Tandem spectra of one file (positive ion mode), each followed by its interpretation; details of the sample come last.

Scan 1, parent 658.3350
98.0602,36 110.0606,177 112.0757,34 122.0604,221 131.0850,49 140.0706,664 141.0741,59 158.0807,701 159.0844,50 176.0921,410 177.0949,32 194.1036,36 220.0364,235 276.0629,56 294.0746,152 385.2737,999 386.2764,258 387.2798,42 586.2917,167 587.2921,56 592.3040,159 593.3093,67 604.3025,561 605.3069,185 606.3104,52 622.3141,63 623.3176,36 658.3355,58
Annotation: Neutral losses: 3 H2O to 604.3025. Low-mass fragments fit 140.0706 C7H10NO2+, 122.0604 C7H8NO+, 110.0606 C6H8NO+. Retention time: 6.7 min.

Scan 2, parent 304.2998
58.0688,17 91.0552,830 [C7H7+] 92.0583,73 212.2372,999 [C14H30N+ (C7H8 lost)] 213.2408,132 214.2454,11 304.2999,808 [precursor]
Annotation: Tentatively Benzododecinium, CCCCCCCCCCCC[N+](C)(C)Cc1ccccc1 or a related isomer (C21H38N, [M]+). This spectrum alone may not be enough to confirm it. Retention time: 6.9 min.
Candidates for C21H38N [M]+, with the chance of each: Benzododecinium, CCCCCCCCCCCC[N+](C)(C)Cc1ccccc1, p=56%; not listed, p=44%

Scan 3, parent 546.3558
86.0964,40 [C5H12N+] 104.1075,176 [C5H14NO+] 124.9994,61 [C2H6O4P+] 143.0344,25 146.9820,131 184.0732,999 185.0781,74 208.0008,30 258.1108,40 [C8H21NO6P+] 339.2899,138 [C21H39O3+] 340.2927,43 361.2680,13 363.2841,14 364.2969,13 441.2401,14 459.2517,49 [C23H40O7P+ (C5H13N lost)] 460.2415,14 463.3033,55 464.3065,21 485.2660,106 486.2682,27 487.2552,13 499.2346,15 528.3380,44 529.3430,25 544.2316,14 544.3420,76 546.3557,243 [precursor]
Annotation: Probably LPC 20:3, C28H52NO7P, as [M+H]+. Retention time: 7.1 min.

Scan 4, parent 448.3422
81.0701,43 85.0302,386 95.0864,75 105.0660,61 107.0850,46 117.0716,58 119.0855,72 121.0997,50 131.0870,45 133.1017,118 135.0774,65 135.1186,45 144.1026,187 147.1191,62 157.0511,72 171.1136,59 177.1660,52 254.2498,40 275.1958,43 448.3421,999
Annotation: The ion is C27H46NO4+. A better scan would help confirm this. Retention time: 7.2 min.

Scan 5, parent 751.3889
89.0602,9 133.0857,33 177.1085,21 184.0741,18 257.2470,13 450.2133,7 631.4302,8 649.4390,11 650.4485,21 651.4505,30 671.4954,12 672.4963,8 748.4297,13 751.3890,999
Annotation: Low-mass fragments fit 133.0857 C6H13O3+, 89.0602 C4H9O2+. Commonly read as 133.0857 (polyethylene glycol unit), 89.0602 (polyethylene glycol unit), though other structures fit. Retention time: 7.4 min.

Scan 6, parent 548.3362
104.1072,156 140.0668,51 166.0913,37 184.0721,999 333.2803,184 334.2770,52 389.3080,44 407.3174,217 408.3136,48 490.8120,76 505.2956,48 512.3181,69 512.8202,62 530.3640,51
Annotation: Tentative composition C27H51NO8P+. A better scan would help confirm this. Retention time: 7.4 min.

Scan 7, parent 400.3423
60.0847,18 85.0294,999 [C4H5O2+] 86.0322,19 87.0327,15 95.0845,27 135.0446,60 [C8H7O2+] 144.1009,168 239.2365,68 [C16H31O+ (C7H15NO3 lost)] 283.2610,24 341.2713,173 342.2711,54 356.2277,17 384.3513,29 400.3420,771 [precursor]
Annotation: The ion is C23H46NO4+. A better scan would help confirm this. Retention time: 7.4 min.

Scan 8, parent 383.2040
267.1186,85 281.1348,67 283.1345,46 327.1417,236 [C14H24NaO7+ (C4H8 lost)] 328.1355,31 383.2037,999 [precursor]
Annotation: [M+Na]+ of C18H32O7; best candidate, uncertain: Tributyl citrate, CCCCOC(=O)CC(O)(CC(=O)OCCCC)C(=O)OCCCC. Retention time: 7.5 min.
Candidates for C18H32O7 [M+Na]+, with the chance of each: Tributyl citrate, CCCCOC(=O)CC(O)(CC(=O)OCCCC)C(=O)OCCCC, p=66%; tris(2-methylpropyl) 2-hydroxypropane-1,2,3-tricarboxylate, CC(C)COC(=O)CC(O)(CC(=O)OCC(C)C)C(=O)OCC(C)C, p=10%; not listed, p=24%

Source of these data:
Source given for the study: food metagenome
Mass spectrometer: maXis
Preparation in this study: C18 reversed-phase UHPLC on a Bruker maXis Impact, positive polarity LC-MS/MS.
Setting: food
Material: fish
Method: maXis Impact C18 RP-UHPLC positive mode
Title: GFOP CMI workshop test data
Tags: CMI workshop
MassIVE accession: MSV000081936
